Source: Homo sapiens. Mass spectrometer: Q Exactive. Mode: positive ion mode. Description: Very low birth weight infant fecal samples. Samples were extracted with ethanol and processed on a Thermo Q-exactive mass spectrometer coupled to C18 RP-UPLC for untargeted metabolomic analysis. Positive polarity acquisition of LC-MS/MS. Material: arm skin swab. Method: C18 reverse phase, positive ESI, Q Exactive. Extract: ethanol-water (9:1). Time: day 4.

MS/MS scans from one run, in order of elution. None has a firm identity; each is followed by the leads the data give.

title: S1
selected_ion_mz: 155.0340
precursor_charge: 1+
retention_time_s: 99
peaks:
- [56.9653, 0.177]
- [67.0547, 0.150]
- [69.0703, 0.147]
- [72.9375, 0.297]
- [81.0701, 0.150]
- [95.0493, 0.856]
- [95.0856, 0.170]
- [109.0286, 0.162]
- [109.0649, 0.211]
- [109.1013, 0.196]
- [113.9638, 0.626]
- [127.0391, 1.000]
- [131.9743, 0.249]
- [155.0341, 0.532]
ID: Ion formula C7H7O4+; adduct and structure open.

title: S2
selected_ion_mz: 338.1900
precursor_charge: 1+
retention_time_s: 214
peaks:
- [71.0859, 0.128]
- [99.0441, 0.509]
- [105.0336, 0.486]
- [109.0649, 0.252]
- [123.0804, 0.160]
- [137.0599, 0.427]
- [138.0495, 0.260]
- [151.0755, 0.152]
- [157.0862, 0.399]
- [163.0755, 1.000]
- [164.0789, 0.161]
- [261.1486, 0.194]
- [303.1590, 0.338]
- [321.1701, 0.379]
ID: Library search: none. No confident formula. Low-mass fragments fit 123.0804 C8H11O+, 109.0649 C7H9O+, 99.0441 C5H7O2+, 71.0859 C5H11+.

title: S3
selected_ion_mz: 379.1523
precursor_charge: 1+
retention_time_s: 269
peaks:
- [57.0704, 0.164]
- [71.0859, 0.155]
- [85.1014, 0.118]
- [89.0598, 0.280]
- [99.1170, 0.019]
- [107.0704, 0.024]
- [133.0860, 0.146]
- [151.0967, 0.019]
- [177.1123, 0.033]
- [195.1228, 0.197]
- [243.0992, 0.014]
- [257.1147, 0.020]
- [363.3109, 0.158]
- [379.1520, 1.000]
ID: C21H24NaO5+; most likely C21H24O5 as [M+Na]+. No structure assigned. Class: Benzene and substituted derivatives. This ion alone may not settle the call.
Annotated peaks: m/z 57.0704 C4H9+; m/z 71.0859 C5H11+; m/z 85.1014 C6H13+; m/z 99.1170 C7H15+; m/z 107.0704 C4H11O3+; m/z 151.0967 C6H15O4+; m/z 243.0992 C13H16NaO3+; m/z 257.1147 C14H18NaO3+; m/z 379.1520 C21H24NaO5+ precursor

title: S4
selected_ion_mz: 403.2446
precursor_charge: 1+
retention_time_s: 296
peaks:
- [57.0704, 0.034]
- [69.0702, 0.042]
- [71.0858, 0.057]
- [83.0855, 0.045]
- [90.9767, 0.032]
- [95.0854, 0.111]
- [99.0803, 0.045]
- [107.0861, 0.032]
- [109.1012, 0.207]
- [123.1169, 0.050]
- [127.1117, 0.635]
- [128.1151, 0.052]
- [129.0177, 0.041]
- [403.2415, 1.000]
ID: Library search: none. Ranked ion formulas (unconfirmed): C19H35N2O7+ 0.14. Low-mass fragments fit 127.1117 C8H15O+, 123.1169 C9H15+, 109.1012 C8H13+, 99.0803 C6H11O+, 95.0854 C7H11+, 83.0855 C6H11+, 71.0858 C5H11+, 69.0702 C5H9+, 57.0704 C4H9+.

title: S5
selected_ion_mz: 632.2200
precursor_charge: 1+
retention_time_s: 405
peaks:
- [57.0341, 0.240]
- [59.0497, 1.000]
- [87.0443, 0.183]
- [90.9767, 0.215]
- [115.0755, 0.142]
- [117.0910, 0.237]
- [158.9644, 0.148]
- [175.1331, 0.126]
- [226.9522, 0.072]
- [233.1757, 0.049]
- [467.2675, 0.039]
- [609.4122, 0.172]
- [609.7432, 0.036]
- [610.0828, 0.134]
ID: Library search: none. No confident formula. Low-mass fragments fit 117.0910 C6H13O2+, 115.0755 C6H11O2+, 87.0443 C4H7O2+, 59.0497 C3H7O+, 57.0341 C3H5O+.
